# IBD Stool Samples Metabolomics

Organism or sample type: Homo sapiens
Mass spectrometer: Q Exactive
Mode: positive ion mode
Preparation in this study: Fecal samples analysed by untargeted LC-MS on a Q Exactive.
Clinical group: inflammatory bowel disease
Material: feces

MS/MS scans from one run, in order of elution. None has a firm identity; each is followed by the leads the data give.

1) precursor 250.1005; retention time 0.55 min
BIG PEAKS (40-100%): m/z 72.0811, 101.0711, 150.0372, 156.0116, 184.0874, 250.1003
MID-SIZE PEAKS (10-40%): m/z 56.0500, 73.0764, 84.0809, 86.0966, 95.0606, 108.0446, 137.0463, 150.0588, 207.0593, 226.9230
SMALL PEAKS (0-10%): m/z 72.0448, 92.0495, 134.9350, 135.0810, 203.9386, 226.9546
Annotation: Small ions: 135.0810 C9H11O+, 108.0446 C6H6NO+, 95.0606 C5H7N2+, 92.0495 C6H6N+, 86.0966 C5H12N+, 84.0809 C5H10N+, 73.0764 C3H9N2+, 72.0811 C4H10N+, 72.0448 C3H6NO+, 56.0500 C3H6N+. Possible markers: 86.0966 (leucine or isoleucine immonium).

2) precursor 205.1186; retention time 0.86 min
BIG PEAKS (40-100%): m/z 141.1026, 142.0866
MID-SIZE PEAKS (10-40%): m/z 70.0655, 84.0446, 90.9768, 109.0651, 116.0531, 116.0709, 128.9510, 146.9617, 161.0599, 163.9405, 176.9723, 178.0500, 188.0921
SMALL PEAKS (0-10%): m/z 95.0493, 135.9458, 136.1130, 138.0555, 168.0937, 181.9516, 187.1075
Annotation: Ion C8H17N2O4+, likely [M+H]+ of C8H16N2O4; structure open. Likely class: Carboxylic acids and derivatives.
Fragment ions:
188.0921 C8H14NO4+ loss of NH3
187.1075 C8H15N2O3+ loss of H2O
142.0866 C7H12NO2+ loss of CH5NO2
141.1026 C7H13N2O+ loss of CH2O2 + H2O
138.0555 C7H8NO2+ loss of CH9NO2
116.0709 C5H10NO2+ loss of C3H7NO2
109.0651 C7H9O+ loss of CH8N2O3
95.0493 C6H7O+
84.0446 C4H6NO+
70.0655 C4H8N+

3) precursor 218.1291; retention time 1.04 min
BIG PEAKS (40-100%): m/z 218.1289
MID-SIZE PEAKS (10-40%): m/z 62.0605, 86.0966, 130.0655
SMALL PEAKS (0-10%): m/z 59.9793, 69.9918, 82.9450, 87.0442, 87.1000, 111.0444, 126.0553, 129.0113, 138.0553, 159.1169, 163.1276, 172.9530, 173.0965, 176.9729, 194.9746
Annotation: Small ions: 159.1169 C12H15+, 130.0655 C9H8N+, 86.0966 C5H12N+, 62.0605 C2H8NO+. Possible markers: 130.0655 (indole methylene), 86.0966 (leucine or isoleucine immonium). Ranked ion formulas (unconfirmed): C12H16N3O+, score 0.23.

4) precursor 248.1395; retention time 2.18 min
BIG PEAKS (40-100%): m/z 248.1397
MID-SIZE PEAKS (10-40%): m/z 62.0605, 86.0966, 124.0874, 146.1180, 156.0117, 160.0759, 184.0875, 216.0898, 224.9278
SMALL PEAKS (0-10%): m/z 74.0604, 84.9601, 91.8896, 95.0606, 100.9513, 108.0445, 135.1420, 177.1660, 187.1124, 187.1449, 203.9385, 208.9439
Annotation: Best ion formula, uncertain: C13H18N3O2+. Another ion of the same compound would help confirm this.

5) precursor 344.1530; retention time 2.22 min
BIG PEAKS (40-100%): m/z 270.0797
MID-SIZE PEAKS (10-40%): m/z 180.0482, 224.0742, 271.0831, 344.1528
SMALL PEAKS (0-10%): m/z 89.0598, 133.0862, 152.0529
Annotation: Best ion formula, uncertain: C16H26NO5S+.
Fragment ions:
344.1528 C16H26NO5S+ precursor
270.0797 C12H16NO4S+ loss of C4H10O
224.0742 C11H14NO2S+
180.0482 C9H10NOS+
152.0529 C8H10NS+
133.0862 C6H13O3+
89.0598 C4H9O2+

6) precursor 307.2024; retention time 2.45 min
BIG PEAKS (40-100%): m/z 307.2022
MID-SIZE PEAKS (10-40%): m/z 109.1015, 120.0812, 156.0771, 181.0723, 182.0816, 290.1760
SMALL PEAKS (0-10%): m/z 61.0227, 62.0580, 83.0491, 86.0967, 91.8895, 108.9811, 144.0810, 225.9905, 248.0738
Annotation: Ion C17H27N2O3+, likely [M+H]+ of C17H26N2O3; structure open. A better scan would help confirm this.
Fragment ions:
307.2022 C17H27N2O3+ precursor
290.1760 C17H24NO3+ loss of NH3
182.0816 C9H12NO3+
144.0810 C10H10N+
120.0812 C8H10N+
109.1015 C8H13+
86.0967 C5H12N+
83.0491 C5H7O+

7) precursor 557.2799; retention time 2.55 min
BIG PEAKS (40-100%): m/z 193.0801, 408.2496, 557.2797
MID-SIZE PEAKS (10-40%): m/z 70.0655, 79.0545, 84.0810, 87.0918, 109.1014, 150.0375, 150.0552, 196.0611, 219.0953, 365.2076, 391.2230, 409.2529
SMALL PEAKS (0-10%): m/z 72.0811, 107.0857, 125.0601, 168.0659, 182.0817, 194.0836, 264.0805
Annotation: Small ions: 168.0659 C8H10NO3+, 109.1014 C8H13+, 107.0857 C8H11+, 87.0918 C4H11N2+, 84.0810 C5H10N+, 79.0545 C6H7+, 72.0811 C4H10N+, 70.0655 C4H8N+. Ranked ion formulas (unconfirmed): C29H41N4O5S+, score 0.27.

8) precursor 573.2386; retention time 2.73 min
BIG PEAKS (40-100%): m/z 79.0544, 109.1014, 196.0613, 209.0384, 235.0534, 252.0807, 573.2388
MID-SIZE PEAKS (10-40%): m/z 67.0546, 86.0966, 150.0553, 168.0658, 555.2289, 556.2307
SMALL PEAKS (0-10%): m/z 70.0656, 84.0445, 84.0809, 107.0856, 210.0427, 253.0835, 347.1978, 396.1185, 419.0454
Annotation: Mass differences fit H2O to 555.2289. Small ions: 168.0658 C8H10NO3+, 109.1014 C8H13+, 107.0856 C8H11+, 86.0966 C5H12N+, 84.0809 C5H10N+, 84.0445 C4H6NO+, 79.0544 C6H7+, 70.0656 C4H8N+, 67.0546 C5H7+. Ranked ion formulas (unconfirmed): C28H37N4O7S+, score 0.32.
